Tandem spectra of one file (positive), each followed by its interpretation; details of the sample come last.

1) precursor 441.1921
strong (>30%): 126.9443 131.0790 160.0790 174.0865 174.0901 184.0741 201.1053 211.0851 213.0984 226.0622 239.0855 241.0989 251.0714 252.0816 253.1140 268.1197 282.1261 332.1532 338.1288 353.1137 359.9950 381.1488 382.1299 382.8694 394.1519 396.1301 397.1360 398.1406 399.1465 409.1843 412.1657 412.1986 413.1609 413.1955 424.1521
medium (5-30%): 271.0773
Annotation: Precursor loses C2H4 to 413.1609, C3H6 to 399.1465. No formula scored well. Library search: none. Observed at 279 s.

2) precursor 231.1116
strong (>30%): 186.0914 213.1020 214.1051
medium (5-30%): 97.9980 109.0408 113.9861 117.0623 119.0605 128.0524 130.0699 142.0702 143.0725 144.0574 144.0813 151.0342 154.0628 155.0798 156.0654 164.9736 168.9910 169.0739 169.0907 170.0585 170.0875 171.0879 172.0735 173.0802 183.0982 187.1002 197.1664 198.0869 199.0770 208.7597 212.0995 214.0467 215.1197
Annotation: Best ion formula, uncertain: C13H15N2O2+. Some main peaks are unassigned, so the spectrum may be mixed. Observed at 230 s.

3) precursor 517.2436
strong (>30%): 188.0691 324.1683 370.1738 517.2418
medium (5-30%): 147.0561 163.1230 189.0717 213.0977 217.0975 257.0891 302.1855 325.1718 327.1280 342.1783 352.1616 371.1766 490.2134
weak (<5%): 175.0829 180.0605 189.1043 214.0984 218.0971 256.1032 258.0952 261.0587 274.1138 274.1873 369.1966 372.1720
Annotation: Likely CCC(C)C(NC(=O)N1c2ccccc2NC(=O)C1C(C)C)C(=O)NC(Cc1ccccc1)C(=O)O or a close isomer (C27H34N4O5, [M+Na]+). Class: Carboxylic acids and derivatives. Observed at 293 s.
Peak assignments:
- 517.2418 precursor
- 352.1616 C18H23N3NaO3+
- 274.1873 C14H25N3NaO+
- 180.0605 C4H10N3O5+
- 163.1230 C10H15N2+
- 147.0561 C8H7N2O+
Structure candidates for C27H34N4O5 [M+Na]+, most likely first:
- CCC(C)C(NC(=O)N1c2ccccc2NC(=O)C1C(C)C)C(=O)NC(Cc1ccccc1)C(=O)O, p=0.10
- CC(C)CC(NC(=O)N1c2ccccc2NC(=O)C1C(C)C)C(=O)NC(Cc1ccccc1)C(=O)O, p=0.07
- other, p=0.83

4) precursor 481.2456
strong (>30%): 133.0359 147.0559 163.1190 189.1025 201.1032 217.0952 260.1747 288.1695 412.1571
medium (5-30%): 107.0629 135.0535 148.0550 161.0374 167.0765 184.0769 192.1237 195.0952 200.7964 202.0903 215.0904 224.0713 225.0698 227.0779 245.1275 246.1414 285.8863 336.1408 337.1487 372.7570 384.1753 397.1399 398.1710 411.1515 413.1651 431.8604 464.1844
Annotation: No formula scored well. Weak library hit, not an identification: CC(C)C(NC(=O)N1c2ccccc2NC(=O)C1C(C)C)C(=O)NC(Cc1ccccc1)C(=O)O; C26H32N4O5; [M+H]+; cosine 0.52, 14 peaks. Observed at 283 s.

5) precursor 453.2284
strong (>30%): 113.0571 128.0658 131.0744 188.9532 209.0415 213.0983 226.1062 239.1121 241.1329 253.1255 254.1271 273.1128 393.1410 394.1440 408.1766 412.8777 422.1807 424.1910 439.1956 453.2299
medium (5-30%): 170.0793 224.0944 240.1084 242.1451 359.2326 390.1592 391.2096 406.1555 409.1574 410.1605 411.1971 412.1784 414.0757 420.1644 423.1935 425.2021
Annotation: Best ion formula, uncertain: C25H30FN4O3+. This ion alone may not settle the call. Observed at 233 s.
Peak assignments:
- 453.2299 precursor
- 425.2021 C23H26FN4O3+ (loss of C2H4)
- 408.1766 C23H23FN3O3+ (loss of C2H7N)
- 391.2096 C23H27N4O2+ (loss of C2H3FO)
- 390.1592 C23H21FN3O2+ (loss of C2H9NO)
- 254.1271 C15H16N3O+
- 213.0983 C8H13N4O3+

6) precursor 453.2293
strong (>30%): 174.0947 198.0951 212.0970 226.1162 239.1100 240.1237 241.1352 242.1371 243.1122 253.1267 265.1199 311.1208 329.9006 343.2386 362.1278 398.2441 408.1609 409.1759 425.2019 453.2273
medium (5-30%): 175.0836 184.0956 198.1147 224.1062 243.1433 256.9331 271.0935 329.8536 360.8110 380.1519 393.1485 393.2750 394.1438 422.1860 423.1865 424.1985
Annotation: Precursor loses C2H4 to 425.2019, CH5N to 422.1860. No formula scored well. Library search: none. Observed at 234 s.

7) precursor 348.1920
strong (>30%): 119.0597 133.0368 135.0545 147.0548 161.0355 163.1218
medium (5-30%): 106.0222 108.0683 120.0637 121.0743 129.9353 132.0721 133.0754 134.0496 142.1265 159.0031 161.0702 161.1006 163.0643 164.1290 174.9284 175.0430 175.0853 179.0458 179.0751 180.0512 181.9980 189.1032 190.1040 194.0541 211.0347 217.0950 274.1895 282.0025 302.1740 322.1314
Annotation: Tentatively CCC(C)C(NC(=O)N1c2ccccc2NC(=O)C1C(C)C)C(=O)O or a related isomer (C18H25N3O4, [M+H]+). Class: Carboxylic acids and derivatives. This scan alone may not settle the call. Observed at 265 s.
Peak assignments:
- 189.1032 C11H13N2O+
- 179.0458 C8H7N2O3+
- 175.0853 C10H11N2O+
- 164.1290 C7H18NO3+
- 163.1218 C10H15N2+
- 161.0702 C9H9N2O+
- 161.0355 C8H5N2O2+
- 147.0548 C8H7N2O+
- 135.0545 C7H7N2O+
- 133.0754 C8H9N2+
- 119.0597 C7H7N2+
Structure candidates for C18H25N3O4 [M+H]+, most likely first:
- CCC(C)C(NC(=O)N1c2ccccc2NC(=O)C1C(C)C)C(=O)O, p=0.25
- CC(C)CC(NC(=O)N1c2ccccc2NC(=O)C1C(C)C)C(=O)O, p=0.16
- other, p=0.59

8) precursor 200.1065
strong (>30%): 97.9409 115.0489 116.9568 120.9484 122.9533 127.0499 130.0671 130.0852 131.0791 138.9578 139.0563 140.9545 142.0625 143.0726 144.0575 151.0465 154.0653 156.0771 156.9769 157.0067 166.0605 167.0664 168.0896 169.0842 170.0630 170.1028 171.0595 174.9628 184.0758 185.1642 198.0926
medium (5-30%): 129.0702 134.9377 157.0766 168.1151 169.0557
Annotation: Precursor loses C2H6O to 154.0653. No formula scored well. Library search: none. Observed at 208 s.

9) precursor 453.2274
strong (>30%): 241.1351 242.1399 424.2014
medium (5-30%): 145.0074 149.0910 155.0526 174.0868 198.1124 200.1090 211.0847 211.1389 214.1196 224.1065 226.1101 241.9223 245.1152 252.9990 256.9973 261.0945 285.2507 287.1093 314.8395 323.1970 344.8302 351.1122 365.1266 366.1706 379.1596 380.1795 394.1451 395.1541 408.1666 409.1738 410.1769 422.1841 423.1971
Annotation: Best ion formula, uncertain: C25H30FN4O3+. This ion alone may not settle the call. Observed at 236 s.
Peak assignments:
- 424.2014 C24H27FN3O3+ (loss of CH3N)
- 422.1841 C24H25FN3O3+ (loss of CH5N)
- 395.1541 C21H20FN4O3+ (loss of C4H10)
- 380.1795 C22H23FN3O2+ (loss of C3H7NO)
- 379.1596 C21H20FN4O2+ (loss of C4H10O)
- 365.1266 C21H18FN2O3+ (loss of C4H12N2)
- 351.1122 C20H16FN2O3+
- 245.1152 C15H17O3+
- 214.1196 C9H16N3O3+
- 198.1124 C10H16NO3+
- 174.0868 C6H12N3O3+
- 155.0526 C8H8FO2+
- 149.0910 C5H13N2O3+

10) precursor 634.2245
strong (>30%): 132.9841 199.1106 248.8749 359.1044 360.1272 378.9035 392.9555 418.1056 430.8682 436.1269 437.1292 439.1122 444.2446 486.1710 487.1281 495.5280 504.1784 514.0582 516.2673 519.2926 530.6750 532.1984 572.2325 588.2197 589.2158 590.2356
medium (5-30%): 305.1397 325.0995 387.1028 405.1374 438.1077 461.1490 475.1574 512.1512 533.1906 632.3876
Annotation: Precursor loses CO2 to 590.2356, CH2O2 to 588.2197. No formula scored well. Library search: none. Observed at 258 s.

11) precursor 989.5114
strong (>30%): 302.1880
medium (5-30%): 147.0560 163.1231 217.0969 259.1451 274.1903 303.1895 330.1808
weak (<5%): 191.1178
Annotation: Tentatively CCC(C)C(NC(=O)N1c2ccccc2NC(=O)C1C(C)C)C(=O)NC(Cc1ccccc1)C(=O)O or a related isomer (C27H34N4O5, [2M+H]+). This ion alone may not settle the call. Observed at 295 s.
Peak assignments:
- 191.1178 C11H15N2O+
- 163.1231 C10H15N2+
- 147.0560 C8H7N2O+

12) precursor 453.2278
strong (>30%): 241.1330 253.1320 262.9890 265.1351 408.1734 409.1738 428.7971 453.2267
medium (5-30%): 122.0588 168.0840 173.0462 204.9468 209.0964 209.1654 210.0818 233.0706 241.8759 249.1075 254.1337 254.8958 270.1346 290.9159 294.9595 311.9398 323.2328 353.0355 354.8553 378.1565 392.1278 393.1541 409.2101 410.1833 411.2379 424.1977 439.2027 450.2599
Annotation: Best ion formula, uncertain: C25H30FN4O3+. This ion alone may not settle the call. Observed at 240 s.

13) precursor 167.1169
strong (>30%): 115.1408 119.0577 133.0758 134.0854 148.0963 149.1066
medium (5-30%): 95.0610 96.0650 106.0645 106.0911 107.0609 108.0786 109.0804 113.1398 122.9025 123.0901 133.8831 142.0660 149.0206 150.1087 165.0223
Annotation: Ion C9H15N2O+, likely [M+H]+ of C9H14N2O; structure open. Observed at 208 s.
Peak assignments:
- 149.1066 C9H13N2+ (loss of H2O)
- 133.0758 C8H9N2+ (loss of CH6O)
- 123.0901 C7H11N2+ (loss of C2H4O)
- 107.0609 C6H7N2+ (loss of C3H8O)
- 106.0645 C7H8N+ (loss of C2H7NO)
- 95.0610 C5H7N2+ (loss of C4H8O)

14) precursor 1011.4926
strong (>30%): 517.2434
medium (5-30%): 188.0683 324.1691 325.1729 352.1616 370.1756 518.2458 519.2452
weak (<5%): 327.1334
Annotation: Best ion formula, uncertain: C54H68N8NaO10+. Observed at 293 s.

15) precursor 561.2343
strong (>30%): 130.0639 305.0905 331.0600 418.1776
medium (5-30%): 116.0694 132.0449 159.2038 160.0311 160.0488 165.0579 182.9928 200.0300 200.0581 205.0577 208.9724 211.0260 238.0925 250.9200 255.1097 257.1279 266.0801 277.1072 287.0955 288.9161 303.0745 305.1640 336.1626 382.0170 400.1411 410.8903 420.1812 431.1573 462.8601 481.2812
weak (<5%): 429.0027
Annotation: Precursor loses SO3 to 481.2812. Low-mass fragments fit 116.0694 C5H10NO2+. No formula scored well. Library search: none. Observed at 278 s.

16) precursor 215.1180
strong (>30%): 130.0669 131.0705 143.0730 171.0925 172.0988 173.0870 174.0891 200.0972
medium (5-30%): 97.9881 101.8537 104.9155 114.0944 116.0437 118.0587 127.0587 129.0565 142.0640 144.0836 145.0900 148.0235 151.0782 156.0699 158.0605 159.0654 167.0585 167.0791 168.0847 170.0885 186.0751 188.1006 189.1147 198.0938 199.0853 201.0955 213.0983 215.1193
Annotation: The ion is C13H15N2O+. Some main peaks are unassigned, so the spectrum may be mixed. Observed at 215 s.

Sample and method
MS platform: maXis
Run details: run type: standard; material: natural product library compound MLS000697730; method: Bruker maXis qTOF, positive ESI, C18 reversed phase LC-MS/MS
Data set: NIH Natural Products Library
